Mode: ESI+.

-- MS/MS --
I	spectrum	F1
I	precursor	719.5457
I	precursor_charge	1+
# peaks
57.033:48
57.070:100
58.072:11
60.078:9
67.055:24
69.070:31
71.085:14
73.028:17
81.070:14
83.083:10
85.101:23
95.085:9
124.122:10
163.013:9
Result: Small ions: 95.085 C7H11+, 85.101 C6H13+, 81.070 C6H9+, 73.028 C3H5O2+, 71.085 C5H11+, 69.070 C5H9+, 67.055 C5H7+, 57.070 C4H9+, 57.033 C3H5O+. Tentative formulas, best first: C43H75O8+ 0.24. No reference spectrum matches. Elutes at 210 s.

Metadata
Source: Antarctic bacteria
Mass spectrometer: Agilent QTOF
Title: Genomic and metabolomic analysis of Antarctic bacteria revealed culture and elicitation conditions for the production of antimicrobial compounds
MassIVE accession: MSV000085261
